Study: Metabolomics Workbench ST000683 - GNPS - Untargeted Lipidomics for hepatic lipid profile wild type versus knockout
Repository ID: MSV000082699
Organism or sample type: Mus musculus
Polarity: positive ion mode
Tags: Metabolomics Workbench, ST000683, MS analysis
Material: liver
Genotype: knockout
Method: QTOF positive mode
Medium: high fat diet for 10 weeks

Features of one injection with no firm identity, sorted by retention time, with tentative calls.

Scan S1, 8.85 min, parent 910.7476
dominant [30-100%]: [910.743 [C57H100NO7+ (precursor)]]
intermediate [10-30%]: [549.488 [C35H65O4+],875.714 [C57H95O6+ (H2O + NH3 lost)],893.733]
minor [0-10%]: [309.223 [C22H29O+],573.489 [C37H65O4+],575.503 [C37H67O4+],578.521,589.479 [C37H65O5+],591.498 [C37H67O5+],597.488 [C39H65O4+],599.502 [C39H67O4+],613.483 [C39H65O5+],615.496 [C39H67O5+],619.478 [C37H65NO6+•],619.511 [C42H67O3+],621.485 [C41H65O4+],623.503 [C41H67O4+]]
Best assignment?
Ion C57H100NO7+, likely [M+NH4]+ of C57H96O7; structure open. Likely class: Glycerolipids. A better scan would help confirm this. (p = 0.88)

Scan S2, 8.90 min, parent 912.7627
dominant [30-100%]: [877.726 [C57H97O6+ (H2O + NH3 lost)]]
intermediate [10-30%]: [549.483,573.486 [C37H65O4+],575.500 [C37H67O4+],621.487,895.734 [C57H99O7+ (NH3 lost)]]
minor [0-10%]: [591.490,595.473 [C39H63O4+],597.485 [C39H65O4+],599.504 [C39H67O4+],601.514,615.496 [C39H67O5+],623.499 [C41H67O4+],639.493]
Which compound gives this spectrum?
Tentative composition C57H102NO7+.

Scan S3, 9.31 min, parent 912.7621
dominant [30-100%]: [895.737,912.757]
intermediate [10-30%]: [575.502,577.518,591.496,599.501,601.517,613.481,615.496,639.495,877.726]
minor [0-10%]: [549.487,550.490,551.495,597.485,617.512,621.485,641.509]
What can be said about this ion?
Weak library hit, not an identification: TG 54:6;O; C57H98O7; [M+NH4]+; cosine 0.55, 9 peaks. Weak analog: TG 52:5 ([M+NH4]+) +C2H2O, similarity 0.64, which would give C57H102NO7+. Precursor loses NH3 to 895.737, H2O + NH3 to 877.726.

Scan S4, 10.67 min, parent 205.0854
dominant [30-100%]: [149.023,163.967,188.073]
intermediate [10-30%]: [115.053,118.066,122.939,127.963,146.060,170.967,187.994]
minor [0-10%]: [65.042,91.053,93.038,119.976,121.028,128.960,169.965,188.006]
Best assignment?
[M+H-H2O]+ of C12H14O4; a weak lead is Monobutyl phthalate, CCCCOC(=O)c1ccccc1C(=O)O or something close to it. Much of the strong signal is not assigned to this ion.

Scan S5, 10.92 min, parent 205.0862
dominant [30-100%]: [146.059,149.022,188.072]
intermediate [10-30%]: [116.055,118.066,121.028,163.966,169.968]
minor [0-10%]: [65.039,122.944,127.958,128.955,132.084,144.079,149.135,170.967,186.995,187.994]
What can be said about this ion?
[M+H-H2O]+ of C12H14O4; a weak lead is Monobutyl phthalate, CCCCOC(=O)c1ccccc1C(=O)O or something close to it. Much of the strong signal is not assigned to this ion.

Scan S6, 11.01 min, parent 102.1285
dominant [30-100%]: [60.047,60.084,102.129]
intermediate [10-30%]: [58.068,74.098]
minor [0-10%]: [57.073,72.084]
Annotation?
Tentative composition C6H16N+.

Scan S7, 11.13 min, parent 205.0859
dominant [30-100%]: [149.024 [C8H5O3+ (C4H8 lost)]]
intermediate [10-30%]: [146.061,188.072]
minor [0-10%]: [118.066,121.030,163.969]
Which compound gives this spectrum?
[M+H-H2O]+ of C12H14O4; a weak lead is Monobutyl phthalate, CCCCOC(=O)c1ccccc1C(=O)O or something close to it. (p = 0.63).
Ranked candidates for C12H14O4 [M+H-H2O]+: Monobutyl phthalate, CCCCOC(=O)c1ccccc1C(=O)O, p=0.40; other, p=0.60

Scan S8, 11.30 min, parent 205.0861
dominant [30-100%]: [149.023 [C8H5O3+ (C4H8 lost)]]
intermediate [10-30%]: [146.060,188.070]
minor [0-10%]: [118.064,121.027,163.967,169.966,170.120]
Annotation?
[M+H-H2O]+ of C12H14O4; a weak lead is Monobutyl phthalate, CCCCOC(=O)c1ccccc1C(=O)O or something close to it. (p = 0.63).
Ranked candidates for C12H14O4 [M+H-H2O]+: Monobutyl phthalate, CCCCOC(=O)c1ccccc1C(=O)O, p=0.39; other, p=0.61

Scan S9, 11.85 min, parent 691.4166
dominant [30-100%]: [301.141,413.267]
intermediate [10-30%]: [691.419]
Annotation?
Tentative composition C40H60NaO8+. A better scan would help confirm this. (p = 0.88)
